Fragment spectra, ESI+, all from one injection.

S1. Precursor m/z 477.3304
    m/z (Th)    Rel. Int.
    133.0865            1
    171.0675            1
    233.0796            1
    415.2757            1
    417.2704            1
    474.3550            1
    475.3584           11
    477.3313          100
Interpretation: Best ion formula, uncertain: C30H46NaO3+. This ion alone may not settle the call. It comes off at 12.7 min.

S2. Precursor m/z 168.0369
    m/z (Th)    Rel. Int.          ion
     82.0284           21    C4H4NO+
     89.0611            4
    109.0002           15 C2H2N2NaO2+
    109.0422            8
    123.0664            3
    125.0835            8
    126.0852           10
    128.8914            7
    136.0356            6
    150.0672           47
    151.0102          100 C4H4N2NaO3+
    151.0577           13
    151.0953           11
    152.0814            4
    168.0368           71 C4H7N3NaO3+ precursor
Interpretation: Best ion formula, uncertain: C4H7N3NaO3+. Confidence 0.63. It comes off at 12.7 min.
Chance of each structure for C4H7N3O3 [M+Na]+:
  N-(carbamoylcarbamoyl)acetamide, CC(=O)NC(=O)NC(N)=O: 0.50
  not listed: 0.50

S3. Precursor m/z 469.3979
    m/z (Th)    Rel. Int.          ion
    113.1328            7     C8H17+
    136.1123            4
    153.0543            2
    155.1067            3
    164.1049            4  C10H14NO+
    171.0649            2
    182.1164            7 C10H16NO2+
    191.1765            2
    200.1262            4
    210.1111          100 C11H16NO3+
    211.1143           12
    228.1217           99 C11H18NO4+
    229.1248           15
    322.2353           23
    323.2384            4
    340.2461           21 C19H34NO4+
    341.2504            4
    413.2636            4
    452.3723           20 C27H50NO4+
    453.3741            7
    469.4004            3 C27H53N2O4+ precursor
Interpretation: C27H53N2O4+; most likely C27H49NO4 as [M+NH4]+. No structure assigned. Confidence 0.75. It comes off at 12.6 min.

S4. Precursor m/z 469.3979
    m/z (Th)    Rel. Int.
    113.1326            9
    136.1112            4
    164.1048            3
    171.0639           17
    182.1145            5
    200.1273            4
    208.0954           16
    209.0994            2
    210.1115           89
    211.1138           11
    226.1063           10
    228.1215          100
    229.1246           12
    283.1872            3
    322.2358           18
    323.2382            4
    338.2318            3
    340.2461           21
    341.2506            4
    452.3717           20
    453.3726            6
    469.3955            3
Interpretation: Best ion formula, uncertain: C32H53O2+. A better scan would help confirm this. Much of the strong signal is not assigned to this ion. It comes off at 12.7 min.

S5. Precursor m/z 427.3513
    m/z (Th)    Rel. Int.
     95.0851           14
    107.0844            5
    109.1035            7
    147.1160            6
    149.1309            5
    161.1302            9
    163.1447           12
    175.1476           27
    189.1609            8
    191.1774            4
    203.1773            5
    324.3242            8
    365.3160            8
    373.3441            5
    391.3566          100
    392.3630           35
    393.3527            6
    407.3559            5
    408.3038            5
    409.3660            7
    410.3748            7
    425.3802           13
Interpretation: Best ion formula, uncertain: C29H47O2+. A better scan would help confirm this. It comes off at 12.6 min.

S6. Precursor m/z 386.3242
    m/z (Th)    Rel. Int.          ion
     71.0884            2
     99.0447           11    C5H7O2+
    113.1324            5     C8H17+
    127.0394          100    C6H7O3+
    128.0422            7
    145.0493           35    C6H9O4+
    146.0520            3
    239.1622            3
    257.1727           13  C14H25O4+
    369.2974            6  C22H41O4+
Interpretation: C22H44NO4+; most likely C22H40O4 as [M+NH4]+. No structure assigned. Class: Fatty Acyls. A better scan would help confirm this. Confidence 0.91. It comes off at 12.6 min.

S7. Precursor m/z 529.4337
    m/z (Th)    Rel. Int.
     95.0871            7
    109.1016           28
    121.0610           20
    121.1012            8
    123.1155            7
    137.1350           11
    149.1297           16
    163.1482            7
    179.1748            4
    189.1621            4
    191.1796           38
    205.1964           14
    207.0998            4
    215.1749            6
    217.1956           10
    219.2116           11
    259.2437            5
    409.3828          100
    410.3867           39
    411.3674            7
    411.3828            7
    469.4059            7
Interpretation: Low-mass fragments fit 109.1016 C8H13+, 95.0871 C7H11+. Ranked ion formulas (unconfirmed): C33H57N2O3+ (93% of fragment height). It comes off at 12.8 min.

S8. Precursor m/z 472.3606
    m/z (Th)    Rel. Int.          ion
    125.0605            3
    135.0443            3
    153.0542           19    C8H9O3+
    171.0637          100   C8H11O4+
    172.0671            8
    173.0703            2
    181.0466            4
    189.0747            5   C8H13O5+
    195.0684            3
    197.0785            3
    213.0734           11  C10H13O5+
    214.0764            2
    271.1533            6  C14H23O5+
    283.1872           21  C16H27O4+
    284.1907            6
    325.2023            3
    327.2100            2
    395.3120            8  C24H43O4+
    396.3172            3
    413.2662           28
    414.2714            7
    455.3329            3
Interpretation: Best ion formula, uncertain: C26H50NO6+. Confidence 0.69. It comes off at 12.4 min.

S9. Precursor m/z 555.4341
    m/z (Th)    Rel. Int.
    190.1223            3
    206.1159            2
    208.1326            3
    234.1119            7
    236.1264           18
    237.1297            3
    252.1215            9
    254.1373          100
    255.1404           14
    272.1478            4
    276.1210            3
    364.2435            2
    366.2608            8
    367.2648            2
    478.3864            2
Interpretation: Best ion formula, uncertain: C36H59O4+. A better scan would help confirm this. Much of the strong signal is not assigned to this ion. It comes off at 12.4 min.

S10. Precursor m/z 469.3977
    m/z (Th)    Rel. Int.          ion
    113.1327            8     C8H17+
    136.1111            5    C9H14N+
    155.1056            3
    164.1062            4  C10H14NO+
    171.0633            8   C8H11O4+
    182.1161            6 C10H16NO2+
    200.1264            4 C10H18NO3+
    210.1111           95 C11H16NO3+
    211.1139           14
    228.1216          100 C11H18NO4+
    229.1246           13
    283.1878            2
    322.2352           19
    323.2380            5
    340.2460           20 C19H34NO4+
    341.2477            4
    413.2660            4
    452.3711           17 C27H50NO4+
    453.3778            6
Interpretation: C27H53N2O4+; most likely C27H49NO4 as [M+NH4]+. No structure assigned. Confidence 0.75. It comes off at 12.5 min.

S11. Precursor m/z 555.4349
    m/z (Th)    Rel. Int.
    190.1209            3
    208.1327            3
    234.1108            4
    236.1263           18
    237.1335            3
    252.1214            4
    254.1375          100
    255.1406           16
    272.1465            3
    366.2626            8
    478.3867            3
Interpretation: Best ion formula, uncertain: C36H59O4+. A better scan would help confirm this. Much of the strong signal is not assigned to this ion. It comes off at 12.4 min.

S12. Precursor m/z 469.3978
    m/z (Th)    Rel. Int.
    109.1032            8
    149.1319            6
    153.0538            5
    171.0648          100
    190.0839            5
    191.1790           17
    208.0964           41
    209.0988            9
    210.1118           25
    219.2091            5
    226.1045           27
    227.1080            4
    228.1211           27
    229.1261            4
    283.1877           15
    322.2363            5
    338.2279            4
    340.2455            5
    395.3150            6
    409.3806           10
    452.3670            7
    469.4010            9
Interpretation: Best ion formula, uncertain: C32H53O2+. A better scan would help confirm this. Much of the strong signal is not assigned to this ion. It comes off at 12.7 min.

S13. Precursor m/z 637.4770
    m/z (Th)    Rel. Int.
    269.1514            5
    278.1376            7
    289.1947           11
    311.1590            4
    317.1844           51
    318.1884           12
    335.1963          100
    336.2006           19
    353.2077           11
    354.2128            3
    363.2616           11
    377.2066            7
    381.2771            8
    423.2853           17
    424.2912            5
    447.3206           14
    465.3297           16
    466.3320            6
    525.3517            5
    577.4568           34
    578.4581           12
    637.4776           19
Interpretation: Precursor loses C2H4O2 to 577.4568. Ranked ion formulas (unconfirmed): C36H65N2O7+ (97% of fragment height). It comes off at 12.8 min.

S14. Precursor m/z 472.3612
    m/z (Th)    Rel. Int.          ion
    125.0592            3
    153.0535           19    C8H9O3+
    154.0575            2
    171.0643          100   C8H11O4+
    172.0671           11
    189.0745            4   C8H13O5+
    213.0744            3
    283.1888           22  C16H27O4+
    284.1934            4
    395.3139            9  C24H43O4+
    396.3186            2
Interpretation: Best ion formula, uncertain: C26H50NO6+. Confidence 0.69. It comes off at 12.4 min.

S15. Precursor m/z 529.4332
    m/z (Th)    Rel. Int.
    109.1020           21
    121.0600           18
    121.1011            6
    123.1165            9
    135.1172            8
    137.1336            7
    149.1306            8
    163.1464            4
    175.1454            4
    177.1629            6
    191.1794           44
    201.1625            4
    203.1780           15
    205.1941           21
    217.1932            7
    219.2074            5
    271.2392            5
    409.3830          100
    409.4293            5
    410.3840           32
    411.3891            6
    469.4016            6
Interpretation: Low-mass fragments fit 137.1336 C10H17+, 135.1172 C10H15+, 109.1020 C8H13+. Ranked ion formulas (unconfirmed): C33H57N2O3+ (100% of fragment height). It comes off at 12.8 min.

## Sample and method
Species: Euphorbia milii
Mass spectrometer: Maxis II q-TOF
Preparation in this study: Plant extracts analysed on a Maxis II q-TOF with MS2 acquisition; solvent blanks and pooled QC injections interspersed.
Run details: material: stem
Data set: Various plant parts
Tags: Euphorbia, LC-MS
